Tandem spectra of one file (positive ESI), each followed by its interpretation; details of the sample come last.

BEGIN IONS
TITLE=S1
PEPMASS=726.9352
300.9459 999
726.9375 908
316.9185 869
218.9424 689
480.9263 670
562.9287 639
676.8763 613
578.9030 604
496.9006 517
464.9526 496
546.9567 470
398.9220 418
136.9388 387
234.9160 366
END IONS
Reads as salt cluster ion (C14H24O18PNa6K2+). Retention time: 26 s.

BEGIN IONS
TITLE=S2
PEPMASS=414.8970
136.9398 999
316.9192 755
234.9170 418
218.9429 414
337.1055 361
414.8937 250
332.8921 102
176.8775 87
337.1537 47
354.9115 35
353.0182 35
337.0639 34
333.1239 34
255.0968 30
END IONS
Reads as inorganic or metal-containing ion. Retention time: 27 s.

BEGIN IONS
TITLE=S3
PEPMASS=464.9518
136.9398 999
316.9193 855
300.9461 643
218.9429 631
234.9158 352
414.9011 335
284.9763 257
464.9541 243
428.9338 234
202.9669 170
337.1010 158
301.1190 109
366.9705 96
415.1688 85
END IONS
Reads as inorganic or metal-containing ion. Retention time: 27 s.

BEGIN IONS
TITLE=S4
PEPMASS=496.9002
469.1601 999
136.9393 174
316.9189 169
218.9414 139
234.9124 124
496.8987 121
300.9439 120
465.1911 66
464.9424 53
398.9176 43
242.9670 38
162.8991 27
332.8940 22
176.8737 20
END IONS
Reads as inorganic or metal-containing ion. A better scan would help confirm this. Retention time: 27 s.

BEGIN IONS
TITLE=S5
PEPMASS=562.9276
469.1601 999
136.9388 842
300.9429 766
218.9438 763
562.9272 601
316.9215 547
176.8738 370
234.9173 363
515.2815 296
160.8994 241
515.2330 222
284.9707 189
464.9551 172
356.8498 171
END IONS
Reads as inorganic or metal-containing ion. A better scan would help confirm this. Retention time: 28 s.

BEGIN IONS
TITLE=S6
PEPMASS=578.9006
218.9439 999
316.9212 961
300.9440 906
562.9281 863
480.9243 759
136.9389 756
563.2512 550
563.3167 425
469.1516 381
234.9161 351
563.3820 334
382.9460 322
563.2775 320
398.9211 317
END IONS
Reads as inorganic or metal-containing ion. A better scan would help confirm this. Retention time: 28 s.

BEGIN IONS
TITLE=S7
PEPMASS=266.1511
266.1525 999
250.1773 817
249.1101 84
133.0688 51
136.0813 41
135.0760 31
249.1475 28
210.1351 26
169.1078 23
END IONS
Ion formula probably C13H25KNO2+. This ion alone may not settle the call. Retention time: 32 s.

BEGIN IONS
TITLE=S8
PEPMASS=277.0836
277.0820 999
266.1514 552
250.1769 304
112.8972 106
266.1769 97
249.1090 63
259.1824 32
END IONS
Ion formula probably C13H18KO4+. This ion alone may not settle the call. Retention time: 32 s.

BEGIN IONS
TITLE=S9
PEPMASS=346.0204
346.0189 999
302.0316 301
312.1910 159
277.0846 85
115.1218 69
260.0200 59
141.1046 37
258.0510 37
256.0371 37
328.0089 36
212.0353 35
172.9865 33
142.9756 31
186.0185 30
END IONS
Mass differences fit H2O to 328.0089, CO2 to 302.0316, C3H2O3 to 260.0200. Formula: undetermined. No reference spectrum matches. Retention time: 32 s.

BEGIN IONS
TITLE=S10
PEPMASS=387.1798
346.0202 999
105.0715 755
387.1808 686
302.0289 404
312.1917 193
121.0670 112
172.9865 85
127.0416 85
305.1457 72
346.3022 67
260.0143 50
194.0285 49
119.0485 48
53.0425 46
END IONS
Ion formula probably C22H27O6+. A better scan would help confirm this. Much of the strong signal is not assigned to this ion. Retention time: 33 s.

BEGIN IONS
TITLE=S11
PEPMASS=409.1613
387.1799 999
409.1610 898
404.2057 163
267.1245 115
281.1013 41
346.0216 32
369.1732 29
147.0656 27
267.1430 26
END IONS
Ion formula probably C22H26NaO6+. This ion alone may not settle the call. Much of the strong signal is not assigned to this ion. Retention time: 33 s.

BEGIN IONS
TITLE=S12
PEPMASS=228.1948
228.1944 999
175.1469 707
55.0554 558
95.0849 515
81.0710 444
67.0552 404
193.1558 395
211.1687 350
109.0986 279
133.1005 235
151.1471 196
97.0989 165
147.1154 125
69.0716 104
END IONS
Mass differences fit NH3 to 211.1687. Formula: undetermined. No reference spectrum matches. Retention time: 34 s.

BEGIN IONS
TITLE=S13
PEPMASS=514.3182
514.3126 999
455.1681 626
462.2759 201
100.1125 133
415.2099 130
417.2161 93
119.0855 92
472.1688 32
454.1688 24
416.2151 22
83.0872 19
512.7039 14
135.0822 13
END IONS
Small ions: 119.0855 C9H11+, 100.1125 C6H14N+. Formula: undetermined. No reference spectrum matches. Retention time: 38 s.

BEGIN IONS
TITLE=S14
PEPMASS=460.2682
460.2706 999 C26H38NO6+ precursor
415.2127 740 C24H31O6+ (C2H7N lost)
119.0863 554 C9H11+
135.0809 168 C9H11O+
437.1943 97
281.1389 93 C15H21O5+
443.2081 17
107.0858 16
147.0655 16
295.1185 16
END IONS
Ion formula probably C26H38NO6+. Retention time: 44 s.

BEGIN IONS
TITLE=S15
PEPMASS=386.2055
369.1825 999 C19H30O5P+ (NH3 lost)
313.1203 998 C15H22O5P+ (C4H11N lost)
386.2090 121 C19H33NO5P+ precursor
257.0575 110 C11H14O5P+
83.0504 59 C5H7O+
175.0148 56 C6H8O4P+
227.0472 30
END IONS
Ion formula probably C19H33NO5P+. Retention time: 50 s.

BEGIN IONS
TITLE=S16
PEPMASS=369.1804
313.1203 999 C17H17N2O4+ (C4H8 lost)
369.1831 471 C21H25N2O4+ precursor
173.0959 227 C12H13O+
133.0651 131 C9H9O+
257.0582 125
145.1012 88 C11H13+
83.0496 81 C5H7O+
175.0143 70
219.0994 64
227.0487 43
158.0737 41
287.1284 28
231.0953 25
159.1156 23
END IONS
Ion formula probably C21H25N2O4+. Retention time: 52 s.

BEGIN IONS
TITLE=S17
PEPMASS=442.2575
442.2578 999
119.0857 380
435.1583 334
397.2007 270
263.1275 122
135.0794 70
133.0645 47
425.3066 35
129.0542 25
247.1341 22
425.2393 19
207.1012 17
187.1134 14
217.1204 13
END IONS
Mass differences fit C2H7N to 397.2007. Small ions: 119.0857 C9H11+. Formula: undetermined. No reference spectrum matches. Retention time: 56 s.

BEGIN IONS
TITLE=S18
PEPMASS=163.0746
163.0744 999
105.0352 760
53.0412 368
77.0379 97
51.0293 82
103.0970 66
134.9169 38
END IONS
Ion formula probably C10H11O2+. A better scan would help confirm this. Much of the strong signal is not assigned to this ion. Retention time: 57 s.

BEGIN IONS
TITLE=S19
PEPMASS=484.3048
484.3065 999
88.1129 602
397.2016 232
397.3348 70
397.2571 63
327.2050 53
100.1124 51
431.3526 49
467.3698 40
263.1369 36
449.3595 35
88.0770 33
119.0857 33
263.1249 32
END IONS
Small ions: 119.0857 C9H11+, 100.1124 C6H14N+, 88.1129 C5H14N+, 88.0770 C4H10NO+. Formula: undetermined. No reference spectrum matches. Retention time: 58 s.

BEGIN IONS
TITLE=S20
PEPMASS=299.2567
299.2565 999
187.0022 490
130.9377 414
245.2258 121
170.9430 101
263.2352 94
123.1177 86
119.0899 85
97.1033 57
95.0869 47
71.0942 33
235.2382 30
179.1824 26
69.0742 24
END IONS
Ion formula C18H35O3+; adduct and structure open. A better scan would help confirm this. Retention time: 60 s.

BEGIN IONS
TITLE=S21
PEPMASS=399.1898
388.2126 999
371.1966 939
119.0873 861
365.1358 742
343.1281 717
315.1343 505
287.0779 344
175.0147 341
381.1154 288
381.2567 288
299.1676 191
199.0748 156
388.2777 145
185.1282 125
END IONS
Mass differences fit CO to 371.1966, C4H8 to 343.1281. Formula: undetermined. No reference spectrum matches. Retention time: 60 s.

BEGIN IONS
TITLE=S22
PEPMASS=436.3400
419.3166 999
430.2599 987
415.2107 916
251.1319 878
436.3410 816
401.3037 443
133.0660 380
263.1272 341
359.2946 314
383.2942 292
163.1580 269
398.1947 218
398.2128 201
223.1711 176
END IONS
Ion formula probably C26H46NO4+. Much of the strong signal is not assigned to this ion. Retention time: 61 s.

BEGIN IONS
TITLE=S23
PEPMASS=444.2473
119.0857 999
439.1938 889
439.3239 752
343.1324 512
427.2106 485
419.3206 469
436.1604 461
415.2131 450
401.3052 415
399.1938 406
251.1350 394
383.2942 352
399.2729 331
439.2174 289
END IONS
Small ions: 119.0857 C9H11+. Formula: undetermined. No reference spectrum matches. Retention time: 61 s.

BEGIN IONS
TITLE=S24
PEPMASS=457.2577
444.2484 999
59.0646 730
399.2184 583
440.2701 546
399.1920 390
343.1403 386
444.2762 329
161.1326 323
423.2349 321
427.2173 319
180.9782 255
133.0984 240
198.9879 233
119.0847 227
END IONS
Small ions: 161.1326 C12H17+. Formula: undetermined. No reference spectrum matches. Retention time: 61 s.

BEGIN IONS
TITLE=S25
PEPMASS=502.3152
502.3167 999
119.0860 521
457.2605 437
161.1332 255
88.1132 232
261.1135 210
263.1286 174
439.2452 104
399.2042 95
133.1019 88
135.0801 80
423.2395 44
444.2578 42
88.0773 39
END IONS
Mass differences fit C2H7N to 457.2605. Ranked ion formulas (unconfirmed): C29H44NO6+ 0.62. Assuming C29H44NO6+: fragment formulas: 457.2605 C27H37O6+, 439.2452 C27H35O5+, 263.1286 C15H19O4+, 261.1135 C15H17O4+, 161.1332 C12H17+, 135.0801 C9H11O+, 133.1019 C10H13+, 119.0860 C9H11+. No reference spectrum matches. Retention time: 61 s.

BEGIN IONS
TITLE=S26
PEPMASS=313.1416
149.0241 999 C8H5O3+
91.0554 605 C7H7+
205.0858 223 C12H13O3+
215.1449 110 C15H19O+ (C4H2O3 lost)
296.1914 85
167.0372 60
295.2041 31
187.1517 24
END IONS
[M+H]+ of C19H20O4; probably Benzyl butyl phthalate, CCCCOC(=O)c1ccccc1C(=O)OCc1ccccc1 or a near isomer. Likely class: Benzene and substituted derivatives. Retention time: 62 s.
Ranked candidates for C19H20O4 [M+H]+: 44% Benzyl butyl phthalate, CCCCOC(=O)c1ccccc1C(=O)OCc1ccccc1; 56% none of these

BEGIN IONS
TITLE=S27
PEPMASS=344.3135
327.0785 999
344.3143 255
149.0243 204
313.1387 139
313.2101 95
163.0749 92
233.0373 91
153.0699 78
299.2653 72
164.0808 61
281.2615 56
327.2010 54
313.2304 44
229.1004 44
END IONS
Ion formula probably C20H42NO3+. A better scan would help confirm this. Much of the strong signal is not assigned to this ion. Retention time: 63 s.

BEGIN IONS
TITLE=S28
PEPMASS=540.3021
468.3092 999 C22H47NO7P+ (C4HNa lost)
540.3047 483 C26H48NNaO7P+ precursor
481.2343 246 C23H39NaO7P+ (C3H9N lost)
184.0741 221
450.2984 91
146.9837 30
104.1080 21
END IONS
Ion formula probably C26H48NNaO7P+. A better scan would help confirm this. Retention time: 64 s.

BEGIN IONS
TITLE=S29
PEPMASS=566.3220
566.3239 999 C28H50NNaO7P+ precursor
540.3040 804 C26H48NNaO7P+ (C2H2 lost)
481.2304 444 C23H39NaO7P+ (C5H11N lost)
468.3067 341
184.0735 241
548.3130 70 C28H48NNaO6P+ (H2O lost)
104.1077 56 C5H14NO+
125.0003 31
493.1788 25
540.4044 24
564.5009 23
540.2556 23
493.1611 22
450.2949 19
END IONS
Ion C28H50NNaO7P+, likely [M+Na]+ of C28H50NO7P; structure open. Likely class: Glycerophospholipids. A better scan would help confirm this. Retention time: 64 s.

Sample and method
Organism: Mus musculus
Run details: treatment: maternal control diet, no BPA; time: 10 months; material: plasma
Data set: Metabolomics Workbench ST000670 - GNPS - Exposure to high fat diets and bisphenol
